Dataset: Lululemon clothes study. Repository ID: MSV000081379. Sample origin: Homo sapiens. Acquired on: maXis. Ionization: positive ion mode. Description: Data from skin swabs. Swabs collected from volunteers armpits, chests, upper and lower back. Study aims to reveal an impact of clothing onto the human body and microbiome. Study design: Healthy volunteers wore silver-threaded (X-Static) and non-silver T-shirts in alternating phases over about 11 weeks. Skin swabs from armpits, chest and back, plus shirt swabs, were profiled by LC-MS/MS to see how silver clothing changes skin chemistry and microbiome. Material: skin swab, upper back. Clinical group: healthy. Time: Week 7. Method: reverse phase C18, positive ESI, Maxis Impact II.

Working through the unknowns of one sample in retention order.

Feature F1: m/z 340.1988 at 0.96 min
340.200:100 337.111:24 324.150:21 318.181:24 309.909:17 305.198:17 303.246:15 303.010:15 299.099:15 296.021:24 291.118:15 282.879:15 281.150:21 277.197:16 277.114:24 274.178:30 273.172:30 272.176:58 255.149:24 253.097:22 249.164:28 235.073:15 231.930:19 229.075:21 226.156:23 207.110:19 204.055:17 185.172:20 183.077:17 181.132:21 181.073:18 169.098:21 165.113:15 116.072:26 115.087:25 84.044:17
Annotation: Small ions: 116.072 C5H10NO2+, 115.087 C5H11N2O+. No formula scored well. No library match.

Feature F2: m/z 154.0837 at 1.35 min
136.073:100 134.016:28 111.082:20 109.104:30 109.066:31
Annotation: Best ion formula, uncertain: C6H13NNaO2+. Another ion of the same compound would help confirm this.

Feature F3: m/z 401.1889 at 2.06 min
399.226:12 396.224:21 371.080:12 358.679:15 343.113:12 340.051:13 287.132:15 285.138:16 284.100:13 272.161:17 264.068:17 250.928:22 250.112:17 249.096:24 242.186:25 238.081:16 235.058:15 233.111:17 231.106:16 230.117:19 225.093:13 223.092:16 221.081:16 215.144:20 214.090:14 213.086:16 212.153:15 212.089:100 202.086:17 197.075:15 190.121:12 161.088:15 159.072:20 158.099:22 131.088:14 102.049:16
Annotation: Candidate ion formulas, none certain: C22H29N2O3S+ (86% of fragment height). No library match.

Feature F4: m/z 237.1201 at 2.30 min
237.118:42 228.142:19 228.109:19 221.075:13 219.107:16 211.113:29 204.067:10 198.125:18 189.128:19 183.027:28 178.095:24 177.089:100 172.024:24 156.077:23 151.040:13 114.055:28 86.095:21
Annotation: Small ions: 86.095 C5H12N+. Often a marker: 86.095 (leucine or isoleucine immonium); isomers are possible. Candidate ion formulas, none certain: C7H17N4O5+ (44% of fragment height). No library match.

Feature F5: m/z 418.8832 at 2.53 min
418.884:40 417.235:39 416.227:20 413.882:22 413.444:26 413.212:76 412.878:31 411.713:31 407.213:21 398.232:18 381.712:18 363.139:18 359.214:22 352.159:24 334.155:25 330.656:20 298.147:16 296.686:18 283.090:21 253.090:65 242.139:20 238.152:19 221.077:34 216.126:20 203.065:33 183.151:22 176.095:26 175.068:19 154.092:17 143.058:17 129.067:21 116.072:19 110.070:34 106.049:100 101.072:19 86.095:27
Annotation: Small ions: 116.072 C5H10NO2+, 106.049 C3H8NO3+, 101.072 C4H9N2O+, 86.095 C5H12N+. Often a marker: 86.095 (leucine or isoleucine immonium); isomers are possible. No formula scored well. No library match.

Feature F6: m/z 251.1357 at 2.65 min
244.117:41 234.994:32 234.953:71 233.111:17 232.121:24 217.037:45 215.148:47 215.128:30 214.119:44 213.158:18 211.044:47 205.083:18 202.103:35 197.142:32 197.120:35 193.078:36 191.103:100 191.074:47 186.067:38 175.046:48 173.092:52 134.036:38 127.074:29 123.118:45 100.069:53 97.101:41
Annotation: Small ions: 123.118 C9H15+, 97.101 C7H13+. No formula scored well. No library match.

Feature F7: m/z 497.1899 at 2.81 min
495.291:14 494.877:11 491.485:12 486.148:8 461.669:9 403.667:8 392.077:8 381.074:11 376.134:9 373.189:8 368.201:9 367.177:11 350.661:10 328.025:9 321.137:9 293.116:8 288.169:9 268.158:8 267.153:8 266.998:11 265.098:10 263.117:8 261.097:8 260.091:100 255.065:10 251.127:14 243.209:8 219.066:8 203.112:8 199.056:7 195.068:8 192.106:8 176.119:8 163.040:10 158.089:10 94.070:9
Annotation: Tentatively N-lactoyl-phenylalanine, CC(O)C(=O)NC(Cc1ccccc1)C(=O)O (C12H15NO4, [2M+Na]+). Class: Carboxylic acids and derivatives. Another ion of the same compound would help confirm this.
Peak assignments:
- m/z 376.134 C17H23NNaO7+ (C7H7NO lost)
- m/z 267.153 C10H23N2O6+
- m/z 219.066 C12H11O4+
- m/z 163.040 C9H7O3+

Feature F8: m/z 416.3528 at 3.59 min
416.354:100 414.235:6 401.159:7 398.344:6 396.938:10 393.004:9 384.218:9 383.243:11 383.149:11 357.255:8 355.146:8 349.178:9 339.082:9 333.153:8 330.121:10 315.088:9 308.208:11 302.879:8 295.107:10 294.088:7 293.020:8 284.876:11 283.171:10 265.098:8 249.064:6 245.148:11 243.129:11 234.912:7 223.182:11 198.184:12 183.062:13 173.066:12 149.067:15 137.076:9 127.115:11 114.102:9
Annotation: Best ion formula, uncertain: C27H46NO2+. Much of the strong signal is not assigned to this ion.

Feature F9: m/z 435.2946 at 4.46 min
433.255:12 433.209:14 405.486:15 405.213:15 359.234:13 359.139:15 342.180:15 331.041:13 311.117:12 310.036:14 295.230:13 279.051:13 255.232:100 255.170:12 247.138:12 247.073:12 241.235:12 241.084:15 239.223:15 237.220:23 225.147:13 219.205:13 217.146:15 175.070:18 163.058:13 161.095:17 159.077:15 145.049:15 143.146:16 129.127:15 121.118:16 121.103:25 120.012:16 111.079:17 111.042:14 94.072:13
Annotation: Neutral losses: C6H12O6 to 255.232. Small ions: 121.103 C9H13+. No formula scored well. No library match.

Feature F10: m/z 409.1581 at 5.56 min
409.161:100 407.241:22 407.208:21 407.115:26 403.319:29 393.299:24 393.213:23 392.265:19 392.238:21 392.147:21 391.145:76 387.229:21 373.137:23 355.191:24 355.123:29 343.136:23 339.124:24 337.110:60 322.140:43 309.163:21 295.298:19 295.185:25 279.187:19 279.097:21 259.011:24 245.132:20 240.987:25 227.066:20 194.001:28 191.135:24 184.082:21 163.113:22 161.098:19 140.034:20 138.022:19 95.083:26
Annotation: Neutral losses: H2O to 391.145, 2 H2O to 373.137. No formula scored well. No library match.

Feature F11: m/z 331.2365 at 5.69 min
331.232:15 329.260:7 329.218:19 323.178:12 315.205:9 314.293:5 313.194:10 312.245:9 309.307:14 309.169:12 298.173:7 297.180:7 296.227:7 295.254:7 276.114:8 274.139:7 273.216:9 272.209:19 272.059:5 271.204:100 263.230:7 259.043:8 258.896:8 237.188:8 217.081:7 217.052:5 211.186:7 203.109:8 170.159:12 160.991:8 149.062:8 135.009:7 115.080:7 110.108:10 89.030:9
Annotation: Candidate ion formulas, none certain: C20H31N2O2+ (31% of fragment height). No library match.

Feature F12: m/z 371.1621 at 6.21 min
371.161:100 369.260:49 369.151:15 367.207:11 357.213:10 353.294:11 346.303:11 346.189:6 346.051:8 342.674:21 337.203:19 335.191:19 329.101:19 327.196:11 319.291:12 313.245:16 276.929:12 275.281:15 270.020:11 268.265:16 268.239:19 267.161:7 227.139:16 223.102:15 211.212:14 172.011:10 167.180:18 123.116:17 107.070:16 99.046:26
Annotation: Small ions: 167.180 C12H23+, 99.046 C5H7O2+. No formula scored well. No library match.

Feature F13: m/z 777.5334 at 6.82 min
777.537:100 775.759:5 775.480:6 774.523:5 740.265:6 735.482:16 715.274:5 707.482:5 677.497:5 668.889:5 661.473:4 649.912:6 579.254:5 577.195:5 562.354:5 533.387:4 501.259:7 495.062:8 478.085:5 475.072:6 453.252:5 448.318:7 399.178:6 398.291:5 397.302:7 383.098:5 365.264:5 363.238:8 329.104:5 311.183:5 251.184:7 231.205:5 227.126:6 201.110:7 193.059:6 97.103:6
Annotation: Best ion formula, uncertain: C39H78NaO13+. Another ion of the same compound would help confirm this.

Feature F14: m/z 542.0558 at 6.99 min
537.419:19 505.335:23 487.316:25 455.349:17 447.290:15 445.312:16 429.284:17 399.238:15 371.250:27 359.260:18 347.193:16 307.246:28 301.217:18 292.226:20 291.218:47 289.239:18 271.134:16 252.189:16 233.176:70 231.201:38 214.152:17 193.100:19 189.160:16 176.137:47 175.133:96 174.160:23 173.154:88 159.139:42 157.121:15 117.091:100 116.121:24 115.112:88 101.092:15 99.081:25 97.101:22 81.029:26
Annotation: Small ions: 174.160 C8H20N3O+, 97.101 C7H13+. No formula scored well. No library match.

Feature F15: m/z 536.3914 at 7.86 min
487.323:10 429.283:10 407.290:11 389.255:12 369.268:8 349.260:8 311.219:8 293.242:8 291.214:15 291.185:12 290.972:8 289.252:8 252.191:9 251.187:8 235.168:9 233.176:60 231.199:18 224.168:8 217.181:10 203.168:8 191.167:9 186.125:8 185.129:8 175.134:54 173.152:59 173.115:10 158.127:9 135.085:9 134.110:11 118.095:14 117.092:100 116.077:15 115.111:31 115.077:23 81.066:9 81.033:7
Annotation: Small ions: 158.127 C7H16N3O+, 115.077 C6H11O2+. No formula scored well. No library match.
